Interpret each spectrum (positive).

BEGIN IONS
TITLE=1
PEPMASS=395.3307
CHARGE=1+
57.070 19 C4H9+
69.070 100 C5H9+
81.070 13 C6H9+
83.049 43 C5H7O+
83.086 29 C6H11+
95.086 10 C7H11+
97.065 64 C6H9O+
107.086 11 C8H11+
109.101 8 C8H13+
119.086 14 C9H11+
121.101 7 C9H13+
125.133 12 C9H17+
131.086 8 C10H11+
135.117 7 C10H15+
173.096 10 C12H13O+
187.148 15 C14H19+
213.164 14 C16H21+ loss of C12H22O
268.182 7
269.187 16
337.289 28 C25H37+ loss of C3H6O
355.050 12
395.329 39 C28H43O+ (precursor)
END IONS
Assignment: C28H43O+; most likely C28H42O as [M+H]+. No structure assigned. Likely class: Steroids and steroid derivatives. Retention time: 10.0 min.
Possible structures for C28H42O [M+H]+ (probability): CC(C)C(C)C=CC(C)C1CCC2C3C=CC4=CC(=O)CCC4(C)C3CCC12C (32%); CC(C)C(C)C=CC(C)C1CCC2C1CCC1C3(C)CCC(=O)C=C3C=CC21C (10%); other (58%)

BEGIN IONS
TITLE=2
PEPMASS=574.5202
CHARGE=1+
57.070 17 C4H9+
67.054 16 C5H7+
69.070 29 C5H9+
79.054 12 C6H7+
81.070 31 C6H9+
83.086 23 C6H11+
95.086 32 C7H11+
96.081 13 C6H10N+
97.101 18 C7H13+
105.070 17 C8H9+
107.086 12 C8H11+
109.101 17 C8H13+
119.086 13 C9H11+
133.101 18 C10H13+
147.117 13 C11H15+
259.243 19 C19H31+
276.269 100 C19H34N+
280.264 60 C18H34NO+
294.279 12 C19H36NO+
376.320 12 C24H42NO2+ loss of C13H26O
538.498 15 C37H64NO+ loss of 2 H2O
556.509 22 C37H66NO2+ loss of H2O
END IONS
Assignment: Probably Cer 37:4;O2, C37H67NO3, as [M+H]+. Retention time: 10.0 min.

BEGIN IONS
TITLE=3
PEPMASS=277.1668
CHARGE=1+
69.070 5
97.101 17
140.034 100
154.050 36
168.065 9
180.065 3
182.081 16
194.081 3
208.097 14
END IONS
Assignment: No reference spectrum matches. No confident formula. Fragments with one fitting formula: 97.101 C7H13+. Retention time: 9.9 min.

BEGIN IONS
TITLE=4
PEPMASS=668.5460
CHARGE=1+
67.054 66 C5H7+
69.070 58 C5H9+
79.054 23 C6H7+
81.070 83 C6H9+
83.086 52 C6H11+
93.070 41 C7H9+
95.086 66 C7H11+
97.101 29 C7H13+
107.086 28 C8H11+
109.101 76 C8H13+
121.101 42 C9H13+
135.117 35 C10H15+
149.133 41 C11H17+
204.066 55 C11H10NO3+
229.143 25 C12H21O4+
230.081 28 C13H12NO3+
248.055 22
339.289 100 C21H39O3+
352.191 62
493.389 66 C30H53O5+ loss of C9H21NO2
533.420 94
534.424 24
END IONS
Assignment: Tentative composition C39H74NO7+. Retention time: 9.9 min.

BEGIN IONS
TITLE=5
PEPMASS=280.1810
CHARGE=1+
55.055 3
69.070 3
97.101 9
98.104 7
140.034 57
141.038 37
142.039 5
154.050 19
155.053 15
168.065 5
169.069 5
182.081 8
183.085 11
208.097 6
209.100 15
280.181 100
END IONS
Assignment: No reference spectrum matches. No confident formula. Fragments with one fitting formula: 97.101 C7H13+, 69.070 C5H9+, 55.055 C4H7+. Retention time: 9.6 min.

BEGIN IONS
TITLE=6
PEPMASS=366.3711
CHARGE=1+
55.055 19 C4H7+
57.070 60 C4H9+
67.054 22 C5H7+
69.070 71 C5H9+
71.086 43 C5H11+
81.070 43 C6H9+
83.086 83 C6H11+
85.101 23 C6H13+
95.086 45 C7H11+
97.101 65 C7H13+
100.076 18 C5H10NO+
107.086 18 C8H11+
109.101 41 C8H13+
111.080 22 C7H11O+
111.117 38 C8H15+
114.091 29 C6H12NO+
121.101 23 C9H13+
135.117 26 C10H15+
149.133 23 C11H17+
331.335 26 C24H43+ loss of H2O + NH3
349.347 38 C24H45O+ loss of NH3
366.372 100 C24H48NO+ (precursor)
END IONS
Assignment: C24H48NO+; most likely C24H47NO as [M+H]+. No structure assigned. Likely class: Fatty Acyls. Retention time: 9.8 min.

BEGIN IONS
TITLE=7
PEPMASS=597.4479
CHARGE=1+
67.054 4
81.070 7 C6H9+
95.086 6 C7H11+
109.101 4
184.170 10
198.185 5
301.214 27 C18H30NaO2+
317.209 5 C18H30NaO3+
319.224 100 C18H32NaO3+
320.228 10
579.440 4
597.451 28 C36H62NaO5+ (precursor)
END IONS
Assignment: Tentative composition C36H62NaO5+. Retention time: 9.4 min.
Possible structures for C36H62O5 [M+Na]+ (probability): CCC=CCC=CCC(O)CCCCCCCCC(=O)OC(CC=CCC=CCC)CCCCCCCCC(=O)O (9%); CCCCCC1OC1CC=CCCCCCCCC(=O)OC(=O)CCCCCCCC=CCC1OC1CCCCC (in silico) (7%); CCC=CCCC(O)CC=CCCCCCCCC(=O)OC(CC=CCCCCCCCC(=O)O)CCC=CCC (3%); other (81%)

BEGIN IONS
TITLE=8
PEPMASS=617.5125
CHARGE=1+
55.055 9 C4H7+
57.070 9 C4H9+
67.054 26 C5H7+
69.070 21 C5H9+
81.070 42 C6H9+
83.086 19 C6H11+
93.070 17 C7H9+
95.086 43 C7H11+
97.101 15 C7H13+
107.086 15 C8H11+
109.101 25 C8H13+
119.086 10 C9H11+
121.101 19 C9H13+
123.117 14 C9H15+
133.101 11 C10H13+
135.117 17 C10H15+
137.133 9 C10H17+
149.133 12 C11H17+
261.222 9 C18H29O+
339.290 11 C21H39O3+
599.504 15 C39H67O4+ loss of H2O
617.513 100 C39H69O5+ (precursor)
END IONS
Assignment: Tentative composition C39H69O5+. Retention time: 9.7 min.

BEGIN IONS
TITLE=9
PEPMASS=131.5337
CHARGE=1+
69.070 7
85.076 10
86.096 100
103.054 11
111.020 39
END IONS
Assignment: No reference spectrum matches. No confident formula. Retention time: 9.9 min.

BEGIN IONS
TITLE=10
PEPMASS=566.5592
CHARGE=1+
127.112 4 C8H15O+
184.170 100 C11H22NO+
185.173 5
366.373 8 C24H48NO+
566.562 82 C35H72N3O2+ (precursor)
END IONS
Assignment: C35H72N3O2+; most likely C35H71N3O2 as [M+H]+. No structure assigned. Likely class: Fatty Acyls. Retention time: 9.9 min.
Possible structures for C35H71N3O2 [M+H]+ (probability): CCCCCCCCCCCCCCCCCCCC(=O)NCCCCNCCCNC(=O)CCCCCCC (in silico) (14%); other (86%)

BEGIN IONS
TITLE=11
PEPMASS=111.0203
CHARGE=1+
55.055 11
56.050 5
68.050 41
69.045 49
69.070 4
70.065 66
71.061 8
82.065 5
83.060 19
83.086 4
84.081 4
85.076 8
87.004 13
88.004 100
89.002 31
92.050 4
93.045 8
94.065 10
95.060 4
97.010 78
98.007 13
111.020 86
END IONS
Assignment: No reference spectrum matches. No confident formula. Retention time: 9.6 min.

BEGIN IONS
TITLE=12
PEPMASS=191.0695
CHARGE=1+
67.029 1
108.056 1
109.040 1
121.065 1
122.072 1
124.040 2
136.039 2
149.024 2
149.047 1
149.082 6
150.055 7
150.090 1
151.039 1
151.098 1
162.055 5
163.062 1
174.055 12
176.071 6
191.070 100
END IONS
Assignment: Tentative composition C11H11O3+. A better scan would help confirm this. Retention time: 9.8 min.

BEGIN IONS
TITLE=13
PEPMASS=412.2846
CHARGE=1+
69.070 17 C5H9+
81.070 4 C6H9+
83.086 4 C6H11+
95.086 8 C7H11+
97.065 4 C6H9O+
109.101 8 C8H13+
119.086 4 C9H11+
121.101 8 C9H13+
143.086 9 C11H11+
161.133 4 C12H17+
170.117 12 C9H16NO2+
182.118 66 C10H16NO2+
196.097 8 C10H14NO3+
201.164 4
213.164 12 C16H21+ loss of C10H17NO3
214.107 100
215.111 9
217.195 8 C16H25+ loss of C10H13NO3
224.164 5 C13H22NO2+ loss of C13H16O
225.164 14 C17H21+ loss of C9H17NO3
394.276 26 C26H36NO2+ loss of H2O
412.284 34 C26H38NO3+ (precursor)
END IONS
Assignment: Composition C26H38NO3+; not identified further. Likely class: Prenol lipids. Retention time: 9.6 min.

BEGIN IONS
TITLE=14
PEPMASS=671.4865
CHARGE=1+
67.054 2 C5H7+
69.070 2 C5H9+
81.070 3 C6H9+
83.086 2 C6H11+
93.070 1 C7H9+
95.086 3 C7H11+
97.101 1 C7H13+
109.101 2 C8H13+
119.086 3 C9H11+
121.101 1 C9H13+
278.176 2
319.224 1
333.204 7 C18H30NaO4+
335.219 29 C18H32NaO4+
336.222 3
337.274 3 C21H37O3+
338.277 1
339.285 1
389.230 1 C21H34NaO5+
391.246 9 C21H36NaO5+
392.249 1
671.486 100 C39H68NaO7+ (precursor)
END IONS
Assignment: Tentative composition C39H68NaO7+. Retention time: 9.5 min.

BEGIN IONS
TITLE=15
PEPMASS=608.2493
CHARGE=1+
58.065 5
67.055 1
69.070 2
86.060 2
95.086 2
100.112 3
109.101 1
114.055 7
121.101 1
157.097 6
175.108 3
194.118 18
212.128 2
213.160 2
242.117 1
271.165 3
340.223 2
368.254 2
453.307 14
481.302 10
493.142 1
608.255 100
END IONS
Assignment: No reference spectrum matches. No confident formula. Fragments with one fitting formula: 157.097 C7H13N2O2+, 121.101 C9H13+, 114.055 C5H8NO2+, 109.101 C8H13+, 100.112 C6H14N+, 95.086 C7H11+, 86.060 C4H8NO+, 69.070 C5H9+, 58.065 C3H8N+. Retention time: 10.0 min.

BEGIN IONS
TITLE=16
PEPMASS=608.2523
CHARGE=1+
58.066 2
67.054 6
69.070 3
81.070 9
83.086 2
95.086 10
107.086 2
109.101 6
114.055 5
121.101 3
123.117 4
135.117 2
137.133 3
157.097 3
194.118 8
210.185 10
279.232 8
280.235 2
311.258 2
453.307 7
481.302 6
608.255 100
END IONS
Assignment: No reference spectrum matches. No confident formula. Fragments with one fitting formula: 157.097 C7H13N2O2+, 137.133 C10H17+, 135.117 C10H15+, 123.117 C9H15+, 121.101 C9H13+, 114.055 C5H8NO2+, 109.101 C8H13+, 107.086 C8H11+, 95.086 C7H11+, 83.086 C6H11+, 81.070 C6H9+, 69.070 C5H9+, 67.054 C5H7+, 58.066 C3H8N+. Retention time: 9.5 min.

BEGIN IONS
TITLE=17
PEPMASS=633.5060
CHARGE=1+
67.054 72 C5H7+
69.070 38 C5H9+
79.054 25 C6H7+
81.070 100 C6H9+
83.086 25 C6H11+
93.070 41 C7H9+
95.086 93 C7H11+
107.086 31 C8H11+
109.101 49 C8H13+
121.101 35 C9H13+
123.117 24 C9H15+
133.101 20 C10H13+
135.117 33 C10H15+
147.117 20 C11H15+
149.133 23 C11H17+
261.221 35 C18H29O+
278.175 37
279.232 30 C18H31O2+
337.274 42 C21H37O3+
353.269 27 C21H37O4+
615.497 25 C39H67O5+ loss of H2O
633.510 32 C39H69O6+ (precursor)
END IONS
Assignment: Tentative composition C39H69O6+. Retention time: 9.5 min.

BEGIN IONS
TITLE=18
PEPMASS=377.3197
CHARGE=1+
57.070 9 C4H9+
67.054 7 C5H7+
69.070 15 C5H9+
81.070 51 C6H9+
83.086 5 C6H11+
93.070 4
95.086 15 C7H11+
105.070 3
107.086 5 C8H11+
109.101 5 C8H13+
121.101 5 C9H13+
123.117 100 C9H15+
124.120 6
133.101 4
145.101 6 C11H13+
147.117 5 C11H15+
157.101 4
159.117 8 C12H15+
251.179 3
253.195 4
293.226 3
377.320 22 C28H41+ (precursor)
END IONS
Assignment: Composition C28H41+; not identified further. Likely class: Steroids and steroid derivatives. A better scan would help confirm this. Retention time: 9.5 min.
Possible structures for C28H44O2 [M+H-2H2O]+ (probability): 5,6-Epoxyergosterol, CC(C)C(C)C=CC(C)C1CCC2C3=CC4OC45CC(O)CCC5(C)C3CCC21C (6%); CC(C)C(C)C=CC(C)C1C(O)CC2C3=CC=C4CC(O)CCC4(C)C3CCC21C (4%); CC(C)C(C)C=CC(C)C1CCC2C3=CC=C4CC(O)CC(O)C4(C)C3CCC21C (3%); other (87%)

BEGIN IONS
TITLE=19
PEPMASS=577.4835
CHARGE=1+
55.055 18 C4H7+
57.070 33 C4H9+
67.054 63 C5H7+
69.070 42 C5H9+
71.086 31 C5H11+
81.070 100 C6H9+
83.086 44 C6H11+
85.101 17 C6H13+
93.070 20 C7H9+
95.086 85 C7H11+
97.101 34 C7H13+
107.086 14 C8H11+
109.101 56 C8H13+
111.117 15 C8H15+
121.101 22 C9H13+
123.117 38 C9H15+
133.101 12 C10H13+
135.117 17 C10H15+
137.133 18 C10H17+
245.227 13 C18H29+
263.238 15 C18H31O+
279.232 29 C18H31O2+
END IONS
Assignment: Tentative composition C36H65O5+. Retention time: 9.5 min.

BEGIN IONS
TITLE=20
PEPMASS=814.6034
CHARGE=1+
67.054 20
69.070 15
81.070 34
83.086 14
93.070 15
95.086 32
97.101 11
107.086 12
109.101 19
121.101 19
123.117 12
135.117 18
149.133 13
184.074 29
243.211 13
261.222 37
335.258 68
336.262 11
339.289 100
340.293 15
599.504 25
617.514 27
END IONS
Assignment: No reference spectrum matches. No confident formula. Fragments with one fitting formula: 149.133 C11H17+, 135.117 C10H15+, 123.117 C9H15+, 121.101 C9H13+, 109.101 C8H13+, 107.086 C8H11+, 97.101 C7H13+, 95.086 C7H11+, 93.070 C7H9+, 83.086 C6H11+, 81.070 C6H9+, 69.070 C5H9+, 67.054 C5H7+. Retention time: 9.5 min.

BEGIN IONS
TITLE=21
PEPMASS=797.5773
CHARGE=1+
67.054 16 C5H7+
69.070 10 C5H9+
81.070 24 C6H9+
83.086 11 C6H11+
86.096 9 C5H12N+
93.070 11 C7H9+
95.086 24 C7H11+
97.101 7 C7H13+
107.086 10 C8H11+
109.101 13 C8H13+
121.101 13 C9H13+
123.117 9 C9H15+
135.117 12 C10H15+
149.133 8 C11H17+
184.074 100
243.211 8 C18H27+
261.221 23 C18H29O+
335.258 37
339.289 55
340.293 8
599.504 10
617.513 9
END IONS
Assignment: Tentative composition C42H83N2NaO8P+. This ion alone may not settle the call. Retention time: 9.5 min.

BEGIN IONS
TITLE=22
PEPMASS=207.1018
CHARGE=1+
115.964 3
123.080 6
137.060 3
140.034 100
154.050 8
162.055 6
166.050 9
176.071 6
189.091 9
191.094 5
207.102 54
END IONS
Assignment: Composition C12H15O3+; not identified further. A better scan would help confirm this. Some main peaks are unassigned, so the spectrum may be mixed. Retention time: 9.4 min.

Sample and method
Organism listed for the study: Alternaria
MS platform: Q Exactive
Time: 3 weeks
Extract: ethyl acetate
Material: fungal culture extract
Method: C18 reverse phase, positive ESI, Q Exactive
Dataset: Chemical and Genetic Fungal Diversity
MassIVE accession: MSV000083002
